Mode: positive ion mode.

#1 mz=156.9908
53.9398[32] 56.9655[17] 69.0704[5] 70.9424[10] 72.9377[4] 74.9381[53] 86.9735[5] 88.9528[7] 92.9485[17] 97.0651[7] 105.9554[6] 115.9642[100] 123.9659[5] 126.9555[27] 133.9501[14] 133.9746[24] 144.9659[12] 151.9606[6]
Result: Likely inorganic or metal-containing ion. Estimated probability 0.80. RT 1.9 min.

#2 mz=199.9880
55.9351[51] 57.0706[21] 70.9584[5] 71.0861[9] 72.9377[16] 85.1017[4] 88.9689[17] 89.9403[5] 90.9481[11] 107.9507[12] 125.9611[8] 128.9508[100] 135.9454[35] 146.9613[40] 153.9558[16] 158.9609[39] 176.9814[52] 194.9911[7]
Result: Likely inorganic or metal-containing ion. Estimated probability 0.80. RT 1.8 min.

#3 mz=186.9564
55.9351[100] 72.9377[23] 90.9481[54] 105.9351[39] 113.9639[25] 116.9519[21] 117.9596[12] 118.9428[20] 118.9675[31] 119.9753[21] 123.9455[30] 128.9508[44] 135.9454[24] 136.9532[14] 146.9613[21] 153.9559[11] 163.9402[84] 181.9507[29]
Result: Likely inorganic or metal-containing ion. Estimated probability 0.80. RT 1.8 min.

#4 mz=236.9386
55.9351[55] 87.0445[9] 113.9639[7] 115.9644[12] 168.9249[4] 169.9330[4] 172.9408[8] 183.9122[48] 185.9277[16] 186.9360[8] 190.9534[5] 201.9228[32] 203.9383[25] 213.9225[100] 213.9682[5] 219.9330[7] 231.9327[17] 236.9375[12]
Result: Likely inorganic or metal-containing ion. Estimated probability 0.80. RT 1.8 min.

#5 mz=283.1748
55.0549[19] [C4H7+] 57.0705[21] [C4H9+] 67.0549[13] [C5H7+] 69.0705[19] [C5H9+] 71.0862[14] [C5H11+] 72.9376[13] 81.0705[21] [C6H9+] 83.0860[23] [C6H11+] 89.0601[100] [C4H9O2+ loss of C8H18O5] 95.0859[14] [C7H11+ loss of C5H16O7] 97.1016[15] [C7H13+ loss of C5H14O7] 133.0858[44] [C6H13O3+ loss of C6H14O4] 208.8829[44] 231.8992[21] 236.8776[25] 241.8833[29] 259.8946[19] 283.1768[16] [precursor]
Result: [M+H]+ of C12H26O7; probably Hexaethylene glycol, OCCOCCOCCOCCOCCOCCO or a near isomer. Likely class: Organooxygen compounds. Estimated probability 0.87. RT 1.9 min.
Structure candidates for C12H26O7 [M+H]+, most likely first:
  Hexaethylene glycol, OCCOCCOCCOCCOCCOCCO 0.50
  not listed 0.50

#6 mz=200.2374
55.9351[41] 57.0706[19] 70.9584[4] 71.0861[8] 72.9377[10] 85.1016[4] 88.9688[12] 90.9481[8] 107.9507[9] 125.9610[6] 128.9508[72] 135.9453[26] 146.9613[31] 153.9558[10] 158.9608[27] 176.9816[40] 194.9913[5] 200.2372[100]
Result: Best ion formula, uncertain: C13H30N+. This spectrum alone may not be enough to confirm it. Much of the strong signal is not assigned to this ion. RT 1.8 min.

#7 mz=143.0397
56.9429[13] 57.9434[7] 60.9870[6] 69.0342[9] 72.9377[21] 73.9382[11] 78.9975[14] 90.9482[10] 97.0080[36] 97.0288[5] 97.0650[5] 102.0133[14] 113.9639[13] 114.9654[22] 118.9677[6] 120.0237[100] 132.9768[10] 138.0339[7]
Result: Small ions: 97.0650 C6H9O+, 69.0342 C4H5O+. Formula: undetermined. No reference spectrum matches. RT 1.8 min.

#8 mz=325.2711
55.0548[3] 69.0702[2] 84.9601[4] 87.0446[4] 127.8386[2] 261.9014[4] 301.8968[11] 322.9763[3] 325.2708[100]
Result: Small ions: 87.0446 C4H7O2+, 69.0702 C5H9+, 55.0548 C4H7+. Formula: undetermined. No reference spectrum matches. RT 1.9 min.

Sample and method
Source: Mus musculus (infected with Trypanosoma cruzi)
Acquired on: Q Exactive
Study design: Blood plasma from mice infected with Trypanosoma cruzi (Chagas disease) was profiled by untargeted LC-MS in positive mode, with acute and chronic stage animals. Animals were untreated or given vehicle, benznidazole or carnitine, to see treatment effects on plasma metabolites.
Material: blood plasma
Extract: methanol (100%)
Latitude and longitude as deposited: 35.19 N, 97.44 W
Method: polar C18, positive mode, Q Exactive
Health: chronic Chagas disease
Treatment: carnitine
Study: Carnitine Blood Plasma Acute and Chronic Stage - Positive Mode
